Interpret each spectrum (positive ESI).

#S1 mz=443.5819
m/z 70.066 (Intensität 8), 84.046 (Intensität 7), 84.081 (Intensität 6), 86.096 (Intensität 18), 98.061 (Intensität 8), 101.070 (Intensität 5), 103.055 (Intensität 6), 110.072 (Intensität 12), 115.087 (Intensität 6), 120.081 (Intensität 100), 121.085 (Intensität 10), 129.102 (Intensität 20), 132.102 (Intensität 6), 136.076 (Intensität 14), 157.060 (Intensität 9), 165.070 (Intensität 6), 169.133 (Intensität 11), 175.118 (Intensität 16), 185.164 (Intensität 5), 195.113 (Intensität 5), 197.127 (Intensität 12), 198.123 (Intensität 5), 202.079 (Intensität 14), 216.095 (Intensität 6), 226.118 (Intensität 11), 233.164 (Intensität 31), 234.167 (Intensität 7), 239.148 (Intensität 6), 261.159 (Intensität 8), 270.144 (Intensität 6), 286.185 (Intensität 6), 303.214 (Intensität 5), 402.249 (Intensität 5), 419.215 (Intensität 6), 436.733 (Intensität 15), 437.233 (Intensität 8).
By mass alone: 115.087 C5H11N2O+, 103.055 C8H7+, 86.096 C5H12N+, 84.081 C5H10N+, 84.046 C4H6NO+, 70.066 C4H8N+. No formula scored well. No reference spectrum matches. RT = 202 s

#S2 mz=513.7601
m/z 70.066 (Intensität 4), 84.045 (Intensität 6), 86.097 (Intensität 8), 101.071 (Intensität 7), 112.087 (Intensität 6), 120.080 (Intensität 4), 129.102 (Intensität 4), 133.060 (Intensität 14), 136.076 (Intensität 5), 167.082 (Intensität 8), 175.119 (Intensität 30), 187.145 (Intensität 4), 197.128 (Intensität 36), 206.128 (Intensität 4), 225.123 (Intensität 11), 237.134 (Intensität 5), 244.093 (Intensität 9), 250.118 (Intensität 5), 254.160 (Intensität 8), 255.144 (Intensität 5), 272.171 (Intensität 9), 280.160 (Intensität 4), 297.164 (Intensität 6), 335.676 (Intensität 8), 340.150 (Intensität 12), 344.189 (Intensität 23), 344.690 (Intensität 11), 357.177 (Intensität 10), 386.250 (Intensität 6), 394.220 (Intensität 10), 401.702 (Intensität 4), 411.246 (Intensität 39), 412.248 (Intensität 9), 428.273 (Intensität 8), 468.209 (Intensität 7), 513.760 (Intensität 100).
By mass alone: 101.071 C4H9N2O+, 86.097 C5H12N+, 84.045 C4H6NO+, 70.066 C4H8N+. No formula scored well. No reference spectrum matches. RT = 202 s

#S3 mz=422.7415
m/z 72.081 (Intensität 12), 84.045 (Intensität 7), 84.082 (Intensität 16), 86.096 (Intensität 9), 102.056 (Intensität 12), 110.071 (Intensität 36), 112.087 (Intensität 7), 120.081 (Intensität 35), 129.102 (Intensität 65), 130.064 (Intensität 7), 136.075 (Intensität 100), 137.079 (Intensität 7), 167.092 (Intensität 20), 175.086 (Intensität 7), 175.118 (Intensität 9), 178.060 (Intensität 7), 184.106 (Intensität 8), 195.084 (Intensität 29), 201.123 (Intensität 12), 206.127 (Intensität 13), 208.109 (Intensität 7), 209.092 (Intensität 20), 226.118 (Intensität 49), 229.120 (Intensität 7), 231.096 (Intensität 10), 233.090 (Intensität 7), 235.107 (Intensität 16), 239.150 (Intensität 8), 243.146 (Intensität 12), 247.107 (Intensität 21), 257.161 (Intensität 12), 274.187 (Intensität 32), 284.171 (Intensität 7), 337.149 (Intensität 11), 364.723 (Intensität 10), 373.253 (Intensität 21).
By mass alone: 102.056 C4H8NO2+, 86.096 C5H12N+, 84.082 C5H10N+, 84.045 C4H6NO+, 72.081 C4H10N+. No formula scored well. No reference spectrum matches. RT = 202 s

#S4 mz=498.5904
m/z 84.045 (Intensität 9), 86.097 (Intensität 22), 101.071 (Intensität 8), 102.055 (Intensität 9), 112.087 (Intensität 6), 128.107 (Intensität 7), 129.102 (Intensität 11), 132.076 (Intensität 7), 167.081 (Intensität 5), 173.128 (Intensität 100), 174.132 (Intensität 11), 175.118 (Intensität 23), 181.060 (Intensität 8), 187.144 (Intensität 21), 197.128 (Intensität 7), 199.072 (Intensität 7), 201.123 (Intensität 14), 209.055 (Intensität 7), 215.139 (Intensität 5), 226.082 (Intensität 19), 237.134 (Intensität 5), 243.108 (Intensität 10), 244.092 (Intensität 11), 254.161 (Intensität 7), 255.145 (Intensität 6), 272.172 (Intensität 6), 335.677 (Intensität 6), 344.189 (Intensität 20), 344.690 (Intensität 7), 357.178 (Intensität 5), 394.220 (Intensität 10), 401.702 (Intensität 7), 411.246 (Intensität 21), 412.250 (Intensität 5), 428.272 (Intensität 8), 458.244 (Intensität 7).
By mass alone: 102.055 C4H8NO2+, 101.071 C4H9N2O+, 86.097 C5H12N+. No formula scored well. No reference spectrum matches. RT = 210 s

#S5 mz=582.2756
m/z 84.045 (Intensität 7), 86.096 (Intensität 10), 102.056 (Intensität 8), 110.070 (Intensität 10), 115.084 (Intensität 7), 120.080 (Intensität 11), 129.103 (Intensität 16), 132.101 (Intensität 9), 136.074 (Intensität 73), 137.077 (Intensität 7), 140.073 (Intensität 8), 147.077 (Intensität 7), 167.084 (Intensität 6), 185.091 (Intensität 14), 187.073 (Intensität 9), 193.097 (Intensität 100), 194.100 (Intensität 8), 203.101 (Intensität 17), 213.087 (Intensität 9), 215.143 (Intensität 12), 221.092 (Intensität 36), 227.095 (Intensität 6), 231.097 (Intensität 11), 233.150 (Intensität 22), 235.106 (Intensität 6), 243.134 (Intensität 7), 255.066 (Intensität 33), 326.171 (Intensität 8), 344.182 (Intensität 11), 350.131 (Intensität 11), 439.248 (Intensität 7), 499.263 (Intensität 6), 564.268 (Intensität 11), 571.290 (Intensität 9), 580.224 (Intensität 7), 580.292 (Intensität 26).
Precursor loses H2O to 564.268. By mass alone: 102.056 C4H8NO2+, 86.096 C5H12N+. No formula scored well. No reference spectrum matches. RT = 204 s

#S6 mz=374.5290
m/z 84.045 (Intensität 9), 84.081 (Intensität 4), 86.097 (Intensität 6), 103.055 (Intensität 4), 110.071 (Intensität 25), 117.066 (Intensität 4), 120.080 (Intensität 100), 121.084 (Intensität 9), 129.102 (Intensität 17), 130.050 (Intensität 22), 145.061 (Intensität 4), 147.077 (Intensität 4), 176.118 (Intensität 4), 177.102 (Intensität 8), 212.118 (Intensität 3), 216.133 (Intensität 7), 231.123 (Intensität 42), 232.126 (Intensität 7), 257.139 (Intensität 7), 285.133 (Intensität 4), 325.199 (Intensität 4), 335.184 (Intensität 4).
By mass alone: 86.097 C5H12N+, 84.045 C4H6NO+. No formula scored well. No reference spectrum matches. RT = 208 s

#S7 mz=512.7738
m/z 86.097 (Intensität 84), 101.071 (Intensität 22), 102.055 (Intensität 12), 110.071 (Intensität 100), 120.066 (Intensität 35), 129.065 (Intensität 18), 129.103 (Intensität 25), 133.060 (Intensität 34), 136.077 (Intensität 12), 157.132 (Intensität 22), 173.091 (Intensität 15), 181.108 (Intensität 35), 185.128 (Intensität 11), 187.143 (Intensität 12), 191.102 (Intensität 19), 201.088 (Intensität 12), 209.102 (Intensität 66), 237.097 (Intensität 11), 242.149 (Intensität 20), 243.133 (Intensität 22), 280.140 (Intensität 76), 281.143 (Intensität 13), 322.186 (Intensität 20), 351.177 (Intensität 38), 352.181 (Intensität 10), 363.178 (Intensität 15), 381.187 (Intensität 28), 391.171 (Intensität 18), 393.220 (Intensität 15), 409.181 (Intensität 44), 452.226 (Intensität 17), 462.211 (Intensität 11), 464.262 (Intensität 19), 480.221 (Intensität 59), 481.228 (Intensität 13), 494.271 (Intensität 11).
By mass alone: 102.055 C4H8NO2+, 101.071 C4H9N2O+, 86.097 C5H12N+. No formula scored well. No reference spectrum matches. RT = 205 s

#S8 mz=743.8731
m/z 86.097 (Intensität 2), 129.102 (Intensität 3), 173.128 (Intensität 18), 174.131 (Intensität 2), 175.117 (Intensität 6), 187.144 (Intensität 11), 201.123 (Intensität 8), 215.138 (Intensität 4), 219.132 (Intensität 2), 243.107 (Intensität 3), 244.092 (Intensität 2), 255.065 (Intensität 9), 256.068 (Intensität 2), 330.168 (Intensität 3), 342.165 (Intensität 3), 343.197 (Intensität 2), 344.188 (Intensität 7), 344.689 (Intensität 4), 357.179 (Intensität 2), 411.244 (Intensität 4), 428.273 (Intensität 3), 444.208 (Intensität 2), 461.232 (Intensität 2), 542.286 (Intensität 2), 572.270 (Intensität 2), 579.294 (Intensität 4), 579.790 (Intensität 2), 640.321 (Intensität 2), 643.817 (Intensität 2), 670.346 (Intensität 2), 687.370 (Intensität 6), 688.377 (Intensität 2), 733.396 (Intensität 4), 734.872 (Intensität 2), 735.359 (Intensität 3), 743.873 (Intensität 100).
By mass alone: 86.097 C5H12N+. No formula scored well. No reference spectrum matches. RT = 210 s

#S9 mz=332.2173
m/z 60.047 (Intensität 3), 86.097 (Intensität 77) C5H12N+, 87.100 (Intensität 4), 120.080 (Intensität 4), 128.107 (Intensität 9) C7H14NO+, 132.102 (Intensität 41) C6H14NO2+, 173.128 (Intensität 100) C8H17N2O2+, 174.131 (Intensität 7), 201.123 (Intensität 11) C9H17N2O3+, 219.133 (Intensität 33) C9H19N2O4+.
[M+H]+ of C15H29N3O5; a weak lead is Leu-Ser-Ile, CCC(C)C(NC(=O)C(CO)NC(=O)C(N)CC(C)C)C(=O)O or something close to it. Estimated probability 0.51. RT = 213 s.
Candidates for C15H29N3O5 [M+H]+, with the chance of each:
  0.11 Ile-Ser-Ile, CCC(C)C(N)C(=O)NC(CO)C(=O)NC(C(=O)O)C(C)CC
  0.06 Leu-Ser-Leu, CC(C)CC(N)C(=O)NC(CO)C(=O)NC(CC(C)C)C(=O)O
  0.04 Ile-Ser-Leu, CCC(C)C(N)C(=O)NC(CO)C(=O)NC(CC(C)C)C(=O)O
  0.04 Leu-Ser-Ile, CCC(C)C(NC(=O)C(CO)NC(=O)C(N)CC(C)C)C(=O)O
  0.75 not listed

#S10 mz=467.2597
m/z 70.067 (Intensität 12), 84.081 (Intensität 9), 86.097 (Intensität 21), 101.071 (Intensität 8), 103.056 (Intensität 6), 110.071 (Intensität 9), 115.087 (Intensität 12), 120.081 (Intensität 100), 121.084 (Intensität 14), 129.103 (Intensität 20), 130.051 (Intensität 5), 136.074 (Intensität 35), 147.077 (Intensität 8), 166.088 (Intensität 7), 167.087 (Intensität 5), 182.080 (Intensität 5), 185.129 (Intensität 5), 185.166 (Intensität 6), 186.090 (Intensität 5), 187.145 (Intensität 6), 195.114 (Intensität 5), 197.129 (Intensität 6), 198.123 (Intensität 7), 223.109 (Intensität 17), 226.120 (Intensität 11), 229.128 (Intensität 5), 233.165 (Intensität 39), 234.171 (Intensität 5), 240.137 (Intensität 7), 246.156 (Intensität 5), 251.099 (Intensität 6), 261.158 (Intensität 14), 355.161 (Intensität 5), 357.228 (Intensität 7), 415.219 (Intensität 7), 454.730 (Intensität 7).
By mass alone: 115.087 C5H11N2O+, 101.071 C4H9N2O+, 86.097 C5H12N+, 84.081 C5H10N+, 70.067 C4H8N+. Ranked ion formulas (unconfirmed): C21H35N6O6+ (score 0.43, explains 97%). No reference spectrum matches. RT = 202 s

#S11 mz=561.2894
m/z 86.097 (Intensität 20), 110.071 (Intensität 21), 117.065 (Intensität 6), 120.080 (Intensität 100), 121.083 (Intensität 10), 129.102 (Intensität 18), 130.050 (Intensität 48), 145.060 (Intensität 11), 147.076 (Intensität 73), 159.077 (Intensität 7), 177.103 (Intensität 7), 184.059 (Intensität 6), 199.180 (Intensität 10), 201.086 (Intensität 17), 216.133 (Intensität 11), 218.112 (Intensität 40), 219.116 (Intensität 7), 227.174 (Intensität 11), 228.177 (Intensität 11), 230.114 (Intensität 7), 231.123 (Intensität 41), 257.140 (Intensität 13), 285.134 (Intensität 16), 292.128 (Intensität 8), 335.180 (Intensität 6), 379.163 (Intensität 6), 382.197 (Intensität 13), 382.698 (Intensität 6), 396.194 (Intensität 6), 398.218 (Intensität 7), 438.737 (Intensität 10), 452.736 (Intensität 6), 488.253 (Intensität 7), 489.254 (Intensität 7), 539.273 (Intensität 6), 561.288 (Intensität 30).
By mass alone: 86.097 C5H12N+. No formula scored well. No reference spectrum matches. RT = 208 s

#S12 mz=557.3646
m/z 86.097 (Intensität 31) C5H12N+, 101.072 (Intensität 7) C4H9N2O+, 110.072 (Intensität 21) C5H8N3+, 117.068 (Intensität 7) C9H9+, 120.080 (Intensität 100) C8H10N+, 121.084 (Intensität 11), 129.102 (Intensität 33) C6H13N2O+, 130.050 (Intensität 52) C5H8NO3+, 136.075 (Intensität 11) C8H10NO+, 145.061 (Intensität 11) C5H9N2O3+, 147.076 (Intensität 90) C5H11N2O3+, 155.090 (Intensität 7), 157.134 (Intensität 8) C8H17N2O+, 187.142 (Intensität 6), 189.086 (Intensität 7) C7H13N2O4+, 199.181 (Intensität 67) C11H23N2O+, 200.183 (Intensität 8), 201.088 (Intensität 15), 216.135 (Intensität 11) C9H18N3O3+, 218.113 (Intensität 58) C8H16N3O4+, 227.175 (Intensität 72) C12H23N2O2+, 228.177 (Intensität 14), 231.123 (Intensität 38), 232.129 (Intensität 6), 235.109 (Intensität 7) C12H15N2O3+, 237.124 (Intensität 9) C12H17N2O3+, 255.063 (Intensität 8), 257.140 (Intensität 10), 285.134 (Intensität 15), 302.116 (Intensität 10), 331.197 (Intensität 13), 335.180 (Intensität 9) C14H27N2O7+, 340.257 (Intensität 16), 382.199 (Intensität 9) C18H28N3O6+, 500.256 (Intensität 9), 555.300 (Intensität 7).
C26H49N6O7+; most likely C26H48N6O7 as [M+H]+. No structure assigned. Estimated probability 0.87. RT = 209 s

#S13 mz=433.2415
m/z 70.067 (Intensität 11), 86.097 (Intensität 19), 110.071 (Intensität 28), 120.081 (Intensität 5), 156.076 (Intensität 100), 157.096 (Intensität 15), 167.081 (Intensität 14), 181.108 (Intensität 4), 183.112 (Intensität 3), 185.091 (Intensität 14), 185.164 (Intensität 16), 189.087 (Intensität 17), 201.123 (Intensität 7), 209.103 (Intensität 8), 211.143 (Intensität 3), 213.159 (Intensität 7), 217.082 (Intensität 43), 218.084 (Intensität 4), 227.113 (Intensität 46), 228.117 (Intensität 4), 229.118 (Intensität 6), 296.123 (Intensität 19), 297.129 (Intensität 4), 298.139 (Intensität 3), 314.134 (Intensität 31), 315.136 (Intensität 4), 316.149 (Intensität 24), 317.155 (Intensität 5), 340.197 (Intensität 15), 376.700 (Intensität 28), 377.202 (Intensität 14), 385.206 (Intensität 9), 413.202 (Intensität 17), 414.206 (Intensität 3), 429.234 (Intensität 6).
By mass alone: 86.097 C5H12N+, 70.067 C4H8N+. No formula scored well. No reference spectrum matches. RT = 203 s

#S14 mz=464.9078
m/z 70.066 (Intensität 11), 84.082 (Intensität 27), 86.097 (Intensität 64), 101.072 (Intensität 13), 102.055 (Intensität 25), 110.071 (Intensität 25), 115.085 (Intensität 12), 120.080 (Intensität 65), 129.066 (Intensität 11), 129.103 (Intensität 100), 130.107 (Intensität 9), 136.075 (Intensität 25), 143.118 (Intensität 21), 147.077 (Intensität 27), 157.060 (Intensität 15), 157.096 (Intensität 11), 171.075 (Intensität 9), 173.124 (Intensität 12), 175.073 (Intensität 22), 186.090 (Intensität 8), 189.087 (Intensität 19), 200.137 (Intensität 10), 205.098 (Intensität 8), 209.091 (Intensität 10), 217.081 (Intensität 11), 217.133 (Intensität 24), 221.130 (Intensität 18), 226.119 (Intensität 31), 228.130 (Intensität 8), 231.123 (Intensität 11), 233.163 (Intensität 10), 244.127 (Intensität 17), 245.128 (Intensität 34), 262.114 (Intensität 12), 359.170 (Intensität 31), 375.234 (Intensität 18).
By mass alone: 115.085 C5H11N2O+, 102.055 C4H8NO2+, 101.072 C4H9N2O+, 86.097 C5H12N+, 84.082 C5H10N+, 70.066 C4H8N+. No formula scored well. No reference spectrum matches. RT = 207 s

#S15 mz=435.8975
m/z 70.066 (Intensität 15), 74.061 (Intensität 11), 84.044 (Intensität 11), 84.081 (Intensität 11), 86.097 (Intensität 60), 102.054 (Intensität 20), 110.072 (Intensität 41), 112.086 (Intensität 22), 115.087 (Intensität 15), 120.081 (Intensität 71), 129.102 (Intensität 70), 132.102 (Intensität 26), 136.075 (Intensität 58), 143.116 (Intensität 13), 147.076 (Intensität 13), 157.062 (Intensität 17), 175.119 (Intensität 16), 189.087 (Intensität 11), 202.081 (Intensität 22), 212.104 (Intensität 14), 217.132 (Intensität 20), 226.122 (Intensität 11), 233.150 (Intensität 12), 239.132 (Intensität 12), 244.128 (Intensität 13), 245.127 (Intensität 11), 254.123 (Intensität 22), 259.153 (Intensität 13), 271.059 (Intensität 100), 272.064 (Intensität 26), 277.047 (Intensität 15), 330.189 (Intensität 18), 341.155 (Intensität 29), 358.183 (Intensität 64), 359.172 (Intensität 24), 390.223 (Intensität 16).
By mass alone: 115.087 C5H11N2O+, 102.054 C4H8NO2+, 86.097 C5H12N+, 84.081 C5H10N+, 74.061 C3H8NO+, 70.066 C4H8N+. No formula scored well. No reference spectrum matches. RT = 208 s

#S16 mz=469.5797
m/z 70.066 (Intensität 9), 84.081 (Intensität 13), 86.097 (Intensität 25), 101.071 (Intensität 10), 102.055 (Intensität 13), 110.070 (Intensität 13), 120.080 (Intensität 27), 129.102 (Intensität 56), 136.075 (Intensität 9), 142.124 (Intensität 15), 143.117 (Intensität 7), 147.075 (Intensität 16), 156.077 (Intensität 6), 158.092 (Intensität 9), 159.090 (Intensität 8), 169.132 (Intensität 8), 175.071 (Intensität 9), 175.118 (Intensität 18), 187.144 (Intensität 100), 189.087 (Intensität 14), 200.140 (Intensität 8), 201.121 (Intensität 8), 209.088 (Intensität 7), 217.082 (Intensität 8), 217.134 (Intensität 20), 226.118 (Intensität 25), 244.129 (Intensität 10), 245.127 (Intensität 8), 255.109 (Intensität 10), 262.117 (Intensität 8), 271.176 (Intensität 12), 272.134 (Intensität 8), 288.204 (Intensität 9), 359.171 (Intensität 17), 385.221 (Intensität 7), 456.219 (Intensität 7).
By mass alone: 147.075 C5H11N2O3+, 102.055 C4H8NO2+, 101.071 C4H9N2O+, 86.097 C5H12N+, 84.081 C5H10N+, 70.066 C4H8N+. No formula scored well. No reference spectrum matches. RT = 212 s

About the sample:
Source given for the study: food metagenome
Instrument: maXis
Study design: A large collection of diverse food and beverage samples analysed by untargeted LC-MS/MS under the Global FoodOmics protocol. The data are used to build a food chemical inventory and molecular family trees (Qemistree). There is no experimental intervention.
Material: soylent
Method: dilution 1x
Title: GFOP - subsets - Qemistree
Repository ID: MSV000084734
